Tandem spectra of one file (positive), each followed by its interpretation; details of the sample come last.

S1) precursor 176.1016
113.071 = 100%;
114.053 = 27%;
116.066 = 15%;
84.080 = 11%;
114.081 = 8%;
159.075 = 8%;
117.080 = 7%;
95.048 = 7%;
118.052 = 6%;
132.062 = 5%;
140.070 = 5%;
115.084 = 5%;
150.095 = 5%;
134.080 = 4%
[M+H]+ of C6H13N3O3; best candidate, uncertain: Citrulline, NC(=O)NCCCC(N)C(=O)O. Class: Carboxylic acids and derivatives. A better scan would help confirm this. Estimated probability 0.54. Observed at 16 s.
Annotated peaks: 159.075 C6H11N2O3+ (NH3 lost); 113.071 C5H9N2O+ (CH5NO2 lost); 84.080 C5H10N+ (CH4N2O3 lost)
Structure candidates for C6H13N3O3 [M+H]+, most likely first: 0.54 Citrulline, NC(=O)NCCCC(N)C(=O)O; 0.46 none of these

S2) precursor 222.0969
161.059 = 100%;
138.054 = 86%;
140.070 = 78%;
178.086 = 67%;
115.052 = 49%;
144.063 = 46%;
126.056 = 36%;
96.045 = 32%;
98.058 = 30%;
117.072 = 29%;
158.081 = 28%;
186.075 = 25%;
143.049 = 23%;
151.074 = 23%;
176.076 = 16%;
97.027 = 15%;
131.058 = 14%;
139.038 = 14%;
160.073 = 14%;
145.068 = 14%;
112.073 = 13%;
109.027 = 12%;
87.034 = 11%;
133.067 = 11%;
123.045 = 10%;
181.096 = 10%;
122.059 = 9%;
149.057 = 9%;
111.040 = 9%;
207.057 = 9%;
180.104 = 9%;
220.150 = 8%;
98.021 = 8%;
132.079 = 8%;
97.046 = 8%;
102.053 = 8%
Ion C8H16NO6+, likely [M+H]+ of C8H15NO6; structure open. Observed at 18 s.

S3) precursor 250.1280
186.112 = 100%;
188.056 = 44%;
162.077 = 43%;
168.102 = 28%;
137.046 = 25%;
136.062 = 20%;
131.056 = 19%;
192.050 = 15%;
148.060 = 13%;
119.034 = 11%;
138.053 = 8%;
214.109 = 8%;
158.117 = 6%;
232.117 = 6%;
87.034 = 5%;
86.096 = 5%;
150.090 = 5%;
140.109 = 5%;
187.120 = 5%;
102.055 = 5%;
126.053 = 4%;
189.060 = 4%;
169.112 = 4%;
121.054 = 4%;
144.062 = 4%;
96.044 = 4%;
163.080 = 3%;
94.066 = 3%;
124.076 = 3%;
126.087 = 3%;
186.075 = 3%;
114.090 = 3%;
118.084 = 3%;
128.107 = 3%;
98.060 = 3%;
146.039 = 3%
Best ion formula, uncertain: C10H20NO6+. Estimated probability 0.69. Observed at 21 s.
Annotated peaks: 232.117 C10H18NO5+ (H2O lost); 192.050 C6H10NO6+ (C4H10 lost); 186.112 C9H16NO3+ (CH2O2 + H2O lost); 168.102 C9H14NO2+ (CH6O4 lost); 158.117 C8H16NO2+ (C2H4O4 lost); 148.060 C5H10NO4+; 119.034 C4H7O4+; 102.055 C4H8NO2+; 86.096 C5H12N+
Structure candidates for C10H19NO6 [M+H]+, most likely first: 0.41 CC(C)C(NCC(=O)C(O)C(O)CO)C(=O)O; 0.59 none of these

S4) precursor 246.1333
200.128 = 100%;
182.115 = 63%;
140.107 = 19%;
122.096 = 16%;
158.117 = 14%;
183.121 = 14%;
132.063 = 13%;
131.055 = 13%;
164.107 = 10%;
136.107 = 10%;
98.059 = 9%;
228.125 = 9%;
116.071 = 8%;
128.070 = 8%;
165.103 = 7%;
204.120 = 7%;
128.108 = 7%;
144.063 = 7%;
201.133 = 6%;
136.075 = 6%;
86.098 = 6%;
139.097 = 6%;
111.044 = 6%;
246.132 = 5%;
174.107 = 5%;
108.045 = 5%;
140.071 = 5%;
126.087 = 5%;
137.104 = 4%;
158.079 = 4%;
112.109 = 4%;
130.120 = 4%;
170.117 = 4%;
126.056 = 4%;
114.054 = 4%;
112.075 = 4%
Ion C11H20NO5+, likely [M+H]+ of C11H19NO5; structure open. A better scan would help confirm this. Estimated probability 0.89. Observed at 22 s.
Annotated peaks: 246.132 C11H20NO5+ precursor; 200.128 C10H18NO3+ (CH2O2 lost); 164.107 C10H14NO+ (CH6O4 lost); 158.117 C8H16NO2+ (C3H4O3 lost); 140.107 C8H14NO+; 136.075 C8H10NO+; 128.070 C6H10NO2+; 122.096 C8H12N+; 116.071 C5H10NO2+; 111.044 C6H7O2+; 98.059 C5H8NO+
Structure candidates for C11H19NO5 [M+H]+, most likely first: 0.29 CC(C)CC(C(=O)O)N1CC(O)CC1C(=O)O; 0.03 CC(=O)C(NCC(=O)C(C)CC(=O)O)C(C)O; 0.68 none of these

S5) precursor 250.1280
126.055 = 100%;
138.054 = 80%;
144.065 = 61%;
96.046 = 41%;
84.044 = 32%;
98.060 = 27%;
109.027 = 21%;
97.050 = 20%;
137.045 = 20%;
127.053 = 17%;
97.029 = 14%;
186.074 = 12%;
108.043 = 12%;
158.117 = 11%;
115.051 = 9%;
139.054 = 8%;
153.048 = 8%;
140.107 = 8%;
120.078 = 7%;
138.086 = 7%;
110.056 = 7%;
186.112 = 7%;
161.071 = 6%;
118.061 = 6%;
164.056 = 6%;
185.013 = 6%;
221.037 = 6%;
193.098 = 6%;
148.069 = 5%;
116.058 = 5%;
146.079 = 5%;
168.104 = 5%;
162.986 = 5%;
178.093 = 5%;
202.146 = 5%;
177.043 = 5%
[M+H]+ of C10H19NO6; best candidate, uncertain: CCOC1OC(CO)C(O)C(O)C1NC(C)=O. Class: Organooxygen compounds. Estimated probability 0.58. Observed at 25 s.
Annotated peaks: 186.112 C9H16NO3+ (CH2O2 + H2O lost); 158.117 C8H16NO2+ (C2H4O4 lost); 144.065 C6H10NO3+; 140.107 C8H14NO+; 138.054 C7H8NO2+; 137.045 C4H9O5+; 126.055 C6H8NO2+; 108.043 C6H6NO+; 98.060 C5H8NO+; 97.029 C5H5O2+; 84.044 C4H6NO+
Structure candidates for C10H19NO6 [M+H]+, most likely first: 0.58 CCOC1OC(CO)C(O)C(O)C1NC(C)=O; 0.05 COC1OC(CO)C(O)C(OC)C1NC(C)=O; 0.37 none of these

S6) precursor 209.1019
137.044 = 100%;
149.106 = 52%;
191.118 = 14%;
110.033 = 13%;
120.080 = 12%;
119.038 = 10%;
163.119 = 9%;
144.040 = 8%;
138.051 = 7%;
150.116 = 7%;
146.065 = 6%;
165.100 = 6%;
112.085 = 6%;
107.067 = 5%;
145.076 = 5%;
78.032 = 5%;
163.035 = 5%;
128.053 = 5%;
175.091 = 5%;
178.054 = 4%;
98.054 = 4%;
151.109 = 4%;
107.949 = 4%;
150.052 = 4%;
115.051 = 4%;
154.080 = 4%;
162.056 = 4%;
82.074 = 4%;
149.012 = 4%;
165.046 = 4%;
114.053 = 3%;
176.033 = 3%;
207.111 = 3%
Ion C9H13N4O2+, likely [M+H]+ of C9H12N4O2; structure open. Class: Imidazopyrimidines. A better scan would help confirm this. Estimated probability 0.89. Observed at 36 s.
Annotated peaks: 137.044 C5H5N4O+ (C4H8O lost); 120.080 C8H10N+ (CH3N3O2 lost)

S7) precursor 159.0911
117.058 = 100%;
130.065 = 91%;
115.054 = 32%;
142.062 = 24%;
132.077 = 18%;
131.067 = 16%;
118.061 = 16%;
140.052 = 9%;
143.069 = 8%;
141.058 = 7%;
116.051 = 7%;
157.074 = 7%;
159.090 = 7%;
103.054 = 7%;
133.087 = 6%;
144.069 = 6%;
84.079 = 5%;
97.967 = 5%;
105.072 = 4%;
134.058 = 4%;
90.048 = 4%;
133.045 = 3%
Ion C10H11N2+, likely [M+H]+ of C10H10N2; structure open. Class: Indoles and derivatives. A better scan would help confirm this. Estimated probability 0.88. Observed at 52 s.
Annotated peaks: 159.090 C10H11N2+ precursor; 130.065 C9H8N+ (CH3N lost); 117.058 C8H7N+•; 115.054 C9H7+ (CH4N2 lost); 103.054 C8H7+ (C2H4N2 lost)
Structure candidates for C10H10N2 [M+H]+, most likely first: 0.35 1,2,3,4-tetrahydropyrrolo[2,3-b]indole, c1ccc2c3c([nH]c2c1)NCC3; 0.13 3-(aziridin-2-yl)-1H-indole, c1ccc2c(C3CN3)c[nH]c2c1; 0.07 2-(1H-indol-3-yl)ethanimine, N=CCc1c[nH]c2ccccc12; 0.45 none of these

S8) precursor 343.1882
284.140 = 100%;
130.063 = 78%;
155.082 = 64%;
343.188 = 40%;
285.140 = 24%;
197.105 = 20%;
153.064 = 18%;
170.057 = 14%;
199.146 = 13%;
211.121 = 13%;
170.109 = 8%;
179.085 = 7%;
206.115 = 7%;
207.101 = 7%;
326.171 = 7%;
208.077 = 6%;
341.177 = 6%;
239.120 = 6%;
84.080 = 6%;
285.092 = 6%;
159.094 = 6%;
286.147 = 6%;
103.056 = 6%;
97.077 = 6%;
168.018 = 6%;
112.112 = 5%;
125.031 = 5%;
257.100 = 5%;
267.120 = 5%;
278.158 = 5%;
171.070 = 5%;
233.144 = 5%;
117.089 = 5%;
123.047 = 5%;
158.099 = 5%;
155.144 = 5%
Best ion formula, uncertain: C17H23N6O2+. A better scan would help confirm this. Observed at 57 s.

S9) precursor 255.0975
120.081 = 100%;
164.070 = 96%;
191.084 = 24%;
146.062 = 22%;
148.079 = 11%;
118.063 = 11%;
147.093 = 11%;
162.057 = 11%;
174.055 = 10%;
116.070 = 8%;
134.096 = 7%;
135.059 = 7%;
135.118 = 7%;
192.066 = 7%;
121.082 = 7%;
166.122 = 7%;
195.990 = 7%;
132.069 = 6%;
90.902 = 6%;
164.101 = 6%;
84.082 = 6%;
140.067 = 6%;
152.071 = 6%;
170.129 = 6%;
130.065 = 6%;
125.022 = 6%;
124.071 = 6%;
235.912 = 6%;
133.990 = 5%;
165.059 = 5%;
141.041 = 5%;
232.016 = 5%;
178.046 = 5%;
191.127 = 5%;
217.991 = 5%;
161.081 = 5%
Best ion formula, uncertain: C11H15N2O5+. This ion alone may not settle the call. Estimated probability 0.74. Observed at 58 s.
Annotated peaks: 192.066 C10H10NO3+ (CH5NO2 lost); 174.055 C10H8NO2+ (CH7NO3 lost); 164.070 C9H10NO2+ (C2H5NO3 lost); 161.081 C7H13O4+ (C4H2N2O lost); 152.071 C8H10NO2+; 134.096 C9H12N+; 130.065 C9H8N+; 125.022 C6H5O3+; 120.081 C8H10N+; 116.070 C5H10NO2+

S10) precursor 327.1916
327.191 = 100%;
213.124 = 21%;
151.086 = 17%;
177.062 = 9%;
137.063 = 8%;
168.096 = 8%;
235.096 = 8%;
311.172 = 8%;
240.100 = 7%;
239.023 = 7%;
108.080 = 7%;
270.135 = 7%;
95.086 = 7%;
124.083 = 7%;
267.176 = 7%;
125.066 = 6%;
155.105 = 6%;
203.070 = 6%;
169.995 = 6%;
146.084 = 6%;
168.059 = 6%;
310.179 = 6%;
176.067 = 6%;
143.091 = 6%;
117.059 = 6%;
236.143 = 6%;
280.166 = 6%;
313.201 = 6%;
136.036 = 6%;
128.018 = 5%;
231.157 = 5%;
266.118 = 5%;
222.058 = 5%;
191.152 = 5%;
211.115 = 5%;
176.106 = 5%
Low-mass fragments fit 151.086 C8H11N2O+, 108.080 C7H10N+, 95.086 C7H11+. No confident formula. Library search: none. Observed at 64 s.

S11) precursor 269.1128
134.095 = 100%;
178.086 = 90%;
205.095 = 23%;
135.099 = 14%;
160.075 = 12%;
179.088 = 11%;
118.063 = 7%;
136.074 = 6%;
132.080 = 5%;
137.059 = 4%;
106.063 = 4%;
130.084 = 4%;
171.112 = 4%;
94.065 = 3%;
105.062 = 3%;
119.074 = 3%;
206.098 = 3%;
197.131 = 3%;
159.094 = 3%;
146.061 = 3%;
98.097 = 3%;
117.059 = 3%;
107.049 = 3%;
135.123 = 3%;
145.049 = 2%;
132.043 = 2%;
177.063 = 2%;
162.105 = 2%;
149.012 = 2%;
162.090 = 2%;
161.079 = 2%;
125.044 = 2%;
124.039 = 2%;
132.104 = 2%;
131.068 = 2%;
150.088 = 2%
Ion C12H17N2O5+, likely [M+H]+ of C12H16N2O5; structure open. Class: Carboxylic acids and derivatives. Estimated probability 0.90. Observed at 101 s.
Annotated peaks: 205.095 C11H13N2O2+ (CH2O2 + H2O lost); 178.086 C10H12NO2+ (C2H5NO3 lost); 160.075 C10H10NO+; 137.059 C8H9O2+; 134.095 C9H12N+; 132.080 C9H10N+
Structure candidates for C12H16N2O5 [M+H]+, most likely first: 0.19 NC(CCCCn1c(C=O)ccc1C(=O)O)C(=O)O (in silico); 0.81 none of these

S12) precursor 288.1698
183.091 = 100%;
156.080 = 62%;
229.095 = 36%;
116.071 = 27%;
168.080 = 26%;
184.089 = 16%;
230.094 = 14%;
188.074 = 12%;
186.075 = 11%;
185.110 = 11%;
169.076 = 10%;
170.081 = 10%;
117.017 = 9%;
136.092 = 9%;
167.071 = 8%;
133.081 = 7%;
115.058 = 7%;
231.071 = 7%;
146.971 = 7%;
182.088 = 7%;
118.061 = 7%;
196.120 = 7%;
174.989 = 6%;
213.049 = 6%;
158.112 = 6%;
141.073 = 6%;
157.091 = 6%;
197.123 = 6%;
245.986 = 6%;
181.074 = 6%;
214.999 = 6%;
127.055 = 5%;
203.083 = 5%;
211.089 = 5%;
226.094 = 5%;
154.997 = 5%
Ion C16H22N3O2+, likely [M+H]+ of C16H21N3O2; structure open. Estimated probability 0.86. Observed at 117 s.
Annotated peaks: 183.091 C12H11N2+; 169.076 C11H9N2+; 168.080 C12H10N+; 156.080 C11H10N+; 118.061 C3H8N3O2+; 116.071 C5H10NO2+
Structure candidates for C16H21N3O2 [M+H]+, most likely first: 0.07 Zolmitriptan, CN(C)CCc1c[nH]c2ccc(CC3COC(=O)N3)cc12; 0.04 CCOC(=O)c1c(C)nc2c(C3CCCN3C)cccn12; 0.89 none of these

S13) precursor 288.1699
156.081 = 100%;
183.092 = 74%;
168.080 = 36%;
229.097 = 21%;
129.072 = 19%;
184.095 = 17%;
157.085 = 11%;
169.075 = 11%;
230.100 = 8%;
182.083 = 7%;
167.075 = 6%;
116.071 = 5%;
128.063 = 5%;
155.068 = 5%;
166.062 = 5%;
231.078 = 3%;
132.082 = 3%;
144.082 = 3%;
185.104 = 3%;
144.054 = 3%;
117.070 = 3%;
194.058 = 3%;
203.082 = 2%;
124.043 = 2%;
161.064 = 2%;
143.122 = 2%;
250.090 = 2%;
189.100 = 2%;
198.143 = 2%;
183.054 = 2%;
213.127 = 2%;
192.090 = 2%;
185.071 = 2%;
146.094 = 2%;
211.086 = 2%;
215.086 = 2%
Ion C16H22N3O2+, likely [M+H]+ of C16H21N3O2; structure open. A better scan would help confirm this. Estimated probability 0.81. Observed at 118 s.
Annotated peaks: 229.097 C13H13N2O2+ (C3H9N lost); 169.075 C11H9N2+; 168.080 C12H10N+; 156.081 C11H10N+; 116.071 C5H10NO2+

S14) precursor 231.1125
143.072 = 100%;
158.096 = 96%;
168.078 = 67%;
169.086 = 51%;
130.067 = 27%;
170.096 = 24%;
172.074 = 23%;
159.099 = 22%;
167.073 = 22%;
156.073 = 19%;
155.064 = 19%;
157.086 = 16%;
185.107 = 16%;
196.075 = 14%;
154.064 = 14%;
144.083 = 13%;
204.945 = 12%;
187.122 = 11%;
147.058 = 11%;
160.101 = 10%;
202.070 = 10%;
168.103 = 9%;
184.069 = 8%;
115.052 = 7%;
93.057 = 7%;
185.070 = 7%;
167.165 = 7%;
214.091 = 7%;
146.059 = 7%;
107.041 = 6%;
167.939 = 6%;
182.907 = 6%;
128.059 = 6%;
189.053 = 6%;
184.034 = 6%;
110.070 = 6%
[M+H]+ of C13H14N2O2, probably Tetrahydroharman-3-carboxylic acid, CC1NC(C(=O)O)Cc2c1[nH]c1ccccc21. Class: Harmala alkaloids. A better scan would help confirm this. Estimated probability 0.75. Observed at 131 s.
Annotated peaks: 196.075 C13H10NO+ (H2O + NH3 lost); 187.122 C12H15N2+ (CO2 lost); 185.107 C12H13N2+ (CH2O2 lost); 185.070 C11H9N2O+ (C2H6O lost); 170.096 C12H12N+ (CH3NO2 lost); 167.073 C12H9N+•; 158.096 C11H12N+ (C2H3NO2 lost); 154.064 C11H8N+ (C2H7NO2 lost); 146.059 C9H8NO+ (C4H7NO lost); 143.072 C10H9N+•
Structure candidates for C13H14N2O2 [M+H]+, most likely first: 0.75 Tetrahydroharman-3-carboxylic acid, CC1NC(C(=O)O)Cc2c1[nH]c1ccccc21; 0.25 none of these

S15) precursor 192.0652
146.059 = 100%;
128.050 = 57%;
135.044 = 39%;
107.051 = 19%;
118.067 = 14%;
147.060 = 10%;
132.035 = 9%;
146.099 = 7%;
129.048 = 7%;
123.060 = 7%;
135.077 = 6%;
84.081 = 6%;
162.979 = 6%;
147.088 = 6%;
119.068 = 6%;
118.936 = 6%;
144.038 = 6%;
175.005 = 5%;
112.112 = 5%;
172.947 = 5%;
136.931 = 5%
[M+H]+ of C10H9NO3, probably (2-oxo-2,3-dihydro-1H-indol-3-yl)acetic acid, O=C(O)CC1C(O)=Nc2ccccc21. Class: Indoles and derivatives. A better scan would help confirm this. Estimated probability 0.82. Observed at 136 s.
Annotated peaks: 146.059 C9H8NO+ (CH2O2 lost); 135.044 C8H7O2+ (C2H3NO lost)
Structure candidates for C10H9NO3 [M+H]+, most likely first: 0.82 (2-oxo-2,3-dihydro-1H-indol-3-yl)acetic acid, O=C(O)CC1C(O)=Nc2ccccc21; 0.18 none of these

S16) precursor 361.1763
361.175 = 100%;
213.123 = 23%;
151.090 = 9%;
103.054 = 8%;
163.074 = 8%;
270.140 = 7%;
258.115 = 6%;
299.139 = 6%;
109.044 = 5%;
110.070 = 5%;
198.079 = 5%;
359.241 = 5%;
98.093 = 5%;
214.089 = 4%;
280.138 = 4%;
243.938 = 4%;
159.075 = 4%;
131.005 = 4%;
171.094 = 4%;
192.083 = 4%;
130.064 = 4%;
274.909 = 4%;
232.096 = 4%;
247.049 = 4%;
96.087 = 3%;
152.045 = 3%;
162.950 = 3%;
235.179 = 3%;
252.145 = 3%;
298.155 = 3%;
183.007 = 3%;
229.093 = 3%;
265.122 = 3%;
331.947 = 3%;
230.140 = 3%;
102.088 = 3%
Low-mass fragments fit 159.075 C6H11N2O3+, 130.064 C9H8N+, 103.054 C8H7+. Commonly read as 130.064 (indole methylene), though other structures fit. No confident formula. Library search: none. Observed at 137 s.

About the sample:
Organism: Mus musculus
Instrument: impact
Run details: extract: methanol-water (1:1); health: healthy; material: caecum tissue; method: C18 RP-UHPLC, Bruker Maxis Impact, positive ESI
Data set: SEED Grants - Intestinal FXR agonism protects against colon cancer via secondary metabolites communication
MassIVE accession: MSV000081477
